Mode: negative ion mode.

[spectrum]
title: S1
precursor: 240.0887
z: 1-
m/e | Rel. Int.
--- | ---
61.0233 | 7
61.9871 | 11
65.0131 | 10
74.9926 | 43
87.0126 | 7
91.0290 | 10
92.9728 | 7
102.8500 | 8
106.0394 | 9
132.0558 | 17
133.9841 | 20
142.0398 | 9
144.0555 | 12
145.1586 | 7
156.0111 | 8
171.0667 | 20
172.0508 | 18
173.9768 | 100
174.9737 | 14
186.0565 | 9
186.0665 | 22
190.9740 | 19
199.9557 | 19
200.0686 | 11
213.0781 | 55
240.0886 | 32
Best ion formula, uncertain: C12H10N5O-. Observed at 23.4 min. Energy setting: 35.

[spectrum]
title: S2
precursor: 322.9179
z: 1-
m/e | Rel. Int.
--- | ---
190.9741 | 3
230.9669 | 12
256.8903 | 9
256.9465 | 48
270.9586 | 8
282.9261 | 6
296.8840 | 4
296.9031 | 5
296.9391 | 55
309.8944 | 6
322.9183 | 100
Reads as inorganic or metal-containing ion. Estimated probability 0.80. Observed at 22.7 min. Energy setting: 35.

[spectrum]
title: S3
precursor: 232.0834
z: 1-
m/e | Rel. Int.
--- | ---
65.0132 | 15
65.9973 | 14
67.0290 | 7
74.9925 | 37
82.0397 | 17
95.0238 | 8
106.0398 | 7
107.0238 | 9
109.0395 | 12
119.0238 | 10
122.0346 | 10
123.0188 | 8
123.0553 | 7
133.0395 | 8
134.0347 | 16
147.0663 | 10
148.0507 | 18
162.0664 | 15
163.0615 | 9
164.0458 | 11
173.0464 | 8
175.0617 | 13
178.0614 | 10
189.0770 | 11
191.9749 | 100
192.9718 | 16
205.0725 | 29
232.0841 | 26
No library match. No formula scored well. Losses from the precursor: HCN to 205.0725. Observed at 23.5 min. Energy setting: 35.

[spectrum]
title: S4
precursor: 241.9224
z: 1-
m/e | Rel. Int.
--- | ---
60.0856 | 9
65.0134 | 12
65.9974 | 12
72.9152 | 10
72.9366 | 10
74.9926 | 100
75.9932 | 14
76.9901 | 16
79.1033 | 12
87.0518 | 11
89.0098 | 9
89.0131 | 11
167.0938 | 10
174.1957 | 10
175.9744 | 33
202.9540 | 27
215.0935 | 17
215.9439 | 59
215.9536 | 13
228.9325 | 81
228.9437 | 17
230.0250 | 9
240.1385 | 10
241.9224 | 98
Reads as inorganic or metal-containing ion. Estimated probability 0.80. Observed at 22.3 min. Energy setting: 35.

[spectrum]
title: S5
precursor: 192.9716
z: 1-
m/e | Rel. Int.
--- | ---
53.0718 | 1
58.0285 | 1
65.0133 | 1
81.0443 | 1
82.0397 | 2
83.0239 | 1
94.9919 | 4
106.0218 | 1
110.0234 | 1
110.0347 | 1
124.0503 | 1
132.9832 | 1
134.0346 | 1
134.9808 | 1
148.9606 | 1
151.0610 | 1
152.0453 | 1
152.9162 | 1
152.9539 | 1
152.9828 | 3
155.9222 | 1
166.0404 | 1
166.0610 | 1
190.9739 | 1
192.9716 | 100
Reads as inorganic or metal-containing ion. This scan alone may not settle the call. Estimated probability 0.78. Observed at 22.1 min. Energy setting: 35.

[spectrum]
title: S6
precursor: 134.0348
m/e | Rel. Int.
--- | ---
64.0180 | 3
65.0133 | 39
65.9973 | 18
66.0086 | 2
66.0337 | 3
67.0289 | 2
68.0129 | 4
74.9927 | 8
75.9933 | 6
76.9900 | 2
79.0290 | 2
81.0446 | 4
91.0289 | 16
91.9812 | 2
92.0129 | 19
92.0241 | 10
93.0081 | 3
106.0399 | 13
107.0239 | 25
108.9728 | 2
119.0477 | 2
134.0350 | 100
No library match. No formula scored well. Losses from the precursor: HCN to 107.0239, CO to 106.0399, C2H2O to 92.0241, HNCO to 91.0289. Observed at 22.9 min. Energy setting: 35.

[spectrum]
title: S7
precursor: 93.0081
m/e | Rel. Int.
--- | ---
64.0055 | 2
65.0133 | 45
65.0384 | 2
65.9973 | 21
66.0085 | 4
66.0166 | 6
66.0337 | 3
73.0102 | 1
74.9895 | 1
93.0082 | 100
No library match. No formula scored well. Losses from the precursor: HCN to 65.9973, CO to 65.0133. Observed at 23.6 min. Energy setting: 35.

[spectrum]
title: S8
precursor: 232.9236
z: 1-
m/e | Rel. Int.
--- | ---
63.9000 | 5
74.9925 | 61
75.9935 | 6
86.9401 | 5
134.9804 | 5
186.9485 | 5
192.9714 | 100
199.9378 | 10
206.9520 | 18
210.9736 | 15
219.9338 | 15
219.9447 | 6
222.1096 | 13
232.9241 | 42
Reads as inorganic or metal-containing ion. Estimated probability 0.80. Observed at 22.5 min. Energy setting: 35.

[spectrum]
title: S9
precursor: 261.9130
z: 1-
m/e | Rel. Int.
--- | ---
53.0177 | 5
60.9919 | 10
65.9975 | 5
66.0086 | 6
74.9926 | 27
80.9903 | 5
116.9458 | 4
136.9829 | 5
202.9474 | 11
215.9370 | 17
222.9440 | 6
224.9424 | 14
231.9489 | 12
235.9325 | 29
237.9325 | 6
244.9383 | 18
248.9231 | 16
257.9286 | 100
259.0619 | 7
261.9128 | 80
Reads as inorganic or metal-containing ion. Estimated probability 0.80. Observed at 23.1 min. Energy setting: 35.

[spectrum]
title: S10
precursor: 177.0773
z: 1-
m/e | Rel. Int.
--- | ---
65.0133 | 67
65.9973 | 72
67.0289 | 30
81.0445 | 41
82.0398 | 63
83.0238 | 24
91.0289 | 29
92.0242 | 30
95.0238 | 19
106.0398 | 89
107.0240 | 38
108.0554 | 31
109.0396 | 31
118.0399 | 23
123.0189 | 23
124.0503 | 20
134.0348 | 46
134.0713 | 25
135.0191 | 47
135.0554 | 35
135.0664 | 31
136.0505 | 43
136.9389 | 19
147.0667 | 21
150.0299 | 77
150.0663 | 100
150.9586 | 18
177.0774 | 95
Best ion formula, uncertain: C8H9N4O-. This ion alone may not settle the call. Observed at 23.3 min. Energy setting: 35.

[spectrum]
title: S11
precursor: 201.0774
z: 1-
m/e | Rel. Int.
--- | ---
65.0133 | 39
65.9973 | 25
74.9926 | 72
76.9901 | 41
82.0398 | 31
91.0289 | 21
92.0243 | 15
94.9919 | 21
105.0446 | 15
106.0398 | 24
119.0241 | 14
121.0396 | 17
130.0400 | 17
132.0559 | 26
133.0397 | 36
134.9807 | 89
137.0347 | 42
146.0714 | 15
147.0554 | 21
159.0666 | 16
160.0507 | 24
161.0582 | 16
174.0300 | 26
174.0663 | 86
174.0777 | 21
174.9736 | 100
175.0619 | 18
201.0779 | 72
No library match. No formula scored well. Losses from the precursor: HCN to 174.0663, C2H2O to 159.0666. Observed at 23.0 min. Energy setting: 35.

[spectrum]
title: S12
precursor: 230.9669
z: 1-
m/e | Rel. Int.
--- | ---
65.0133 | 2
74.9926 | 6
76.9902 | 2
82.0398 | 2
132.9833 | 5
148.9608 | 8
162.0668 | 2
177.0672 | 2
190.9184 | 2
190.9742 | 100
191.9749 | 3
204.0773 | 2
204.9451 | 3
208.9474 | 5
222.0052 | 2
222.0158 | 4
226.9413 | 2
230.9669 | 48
Reads as inorganic or metal-containing ion. Estimated probability 0.80. Observed at 23.1 min. Energy setting: 35.

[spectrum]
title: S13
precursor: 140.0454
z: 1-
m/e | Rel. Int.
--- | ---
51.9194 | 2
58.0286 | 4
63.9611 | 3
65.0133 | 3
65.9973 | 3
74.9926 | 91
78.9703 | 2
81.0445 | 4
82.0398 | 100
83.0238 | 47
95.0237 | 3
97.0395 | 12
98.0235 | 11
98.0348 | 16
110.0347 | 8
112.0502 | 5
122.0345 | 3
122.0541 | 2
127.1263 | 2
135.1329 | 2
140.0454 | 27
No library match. No formula scored well. Losses from the precursor: C2H2O to 98.0348, HNCO to 97.0395. Observed at 23.6 min. Energy setting: 35.

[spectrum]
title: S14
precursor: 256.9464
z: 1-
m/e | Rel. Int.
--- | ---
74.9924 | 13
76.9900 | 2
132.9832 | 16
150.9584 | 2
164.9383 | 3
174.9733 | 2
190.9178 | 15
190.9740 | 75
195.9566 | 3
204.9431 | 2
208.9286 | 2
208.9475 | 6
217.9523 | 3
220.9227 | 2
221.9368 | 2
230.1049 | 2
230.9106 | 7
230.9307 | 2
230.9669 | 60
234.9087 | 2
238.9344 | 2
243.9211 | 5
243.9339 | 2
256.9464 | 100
Reads as inorganic or metal-containing ion. Estimated probability 0.80. Observed at 22.1 min. Energy setting: 35.

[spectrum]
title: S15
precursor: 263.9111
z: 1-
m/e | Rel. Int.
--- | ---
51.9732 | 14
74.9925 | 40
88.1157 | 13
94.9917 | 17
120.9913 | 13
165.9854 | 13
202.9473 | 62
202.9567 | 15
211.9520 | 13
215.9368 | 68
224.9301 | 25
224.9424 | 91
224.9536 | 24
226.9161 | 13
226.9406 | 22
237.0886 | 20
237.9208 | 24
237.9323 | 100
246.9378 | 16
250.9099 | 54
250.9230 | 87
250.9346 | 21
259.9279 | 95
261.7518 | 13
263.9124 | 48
Reads as inorganic or metal-containing ion. Estimated probability 0.80. Observed at 22.8 min. Energy setting: 35.

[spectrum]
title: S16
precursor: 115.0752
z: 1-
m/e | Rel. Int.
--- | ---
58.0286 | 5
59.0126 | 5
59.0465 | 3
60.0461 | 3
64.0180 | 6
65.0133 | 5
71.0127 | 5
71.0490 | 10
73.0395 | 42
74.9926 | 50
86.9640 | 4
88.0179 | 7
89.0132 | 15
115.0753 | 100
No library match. No formula scored well. Losses from the precursor: C4H8 to 59.0126. Small ions: 60.0461 C2H6NO-. Observed at 22.9 min. Energy setting: 35.

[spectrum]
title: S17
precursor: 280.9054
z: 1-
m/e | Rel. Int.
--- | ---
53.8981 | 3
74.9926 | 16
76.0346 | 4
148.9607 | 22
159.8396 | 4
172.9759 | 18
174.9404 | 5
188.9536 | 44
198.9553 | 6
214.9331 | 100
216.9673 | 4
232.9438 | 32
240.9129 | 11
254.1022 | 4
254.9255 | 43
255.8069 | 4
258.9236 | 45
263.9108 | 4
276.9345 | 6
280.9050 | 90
Reads as inorganic or metal-containing ion. Estimated probability 0.80. Observed at 22.2 min. Energy setting: 35.

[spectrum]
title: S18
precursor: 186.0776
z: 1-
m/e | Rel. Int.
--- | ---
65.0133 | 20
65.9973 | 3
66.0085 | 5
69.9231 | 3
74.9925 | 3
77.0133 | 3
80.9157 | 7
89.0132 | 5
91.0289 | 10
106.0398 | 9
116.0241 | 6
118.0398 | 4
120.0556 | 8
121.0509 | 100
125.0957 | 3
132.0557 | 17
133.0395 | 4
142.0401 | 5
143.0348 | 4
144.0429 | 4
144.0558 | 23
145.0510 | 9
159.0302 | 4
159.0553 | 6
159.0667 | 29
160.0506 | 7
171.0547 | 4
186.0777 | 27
The ion is C9H8N5-. This scan alone may not settle the call. Observed at 22.4 min. Energy setting: 35.

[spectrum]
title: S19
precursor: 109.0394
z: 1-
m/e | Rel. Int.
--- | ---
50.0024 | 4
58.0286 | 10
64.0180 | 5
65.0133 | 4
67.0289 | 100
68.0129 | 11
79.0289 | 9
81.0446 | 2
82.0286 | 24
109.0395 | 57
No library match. No formula scored well. Losses from the precursor: HCN to 82.0286, C2H2O to 67.0289. Observed at 22.9 min. Energy setting: 35.

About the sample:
Mass spectrometer: Q Exactive
Time: 0 hours
Latitude and longitude as deposited: 48.15 N, 123.01 W
Setting: Puget Sound seawater, 8 m depth, summer
Method: HILIC negative mode DDA
Material: marine particulate matter on filter
Treatment: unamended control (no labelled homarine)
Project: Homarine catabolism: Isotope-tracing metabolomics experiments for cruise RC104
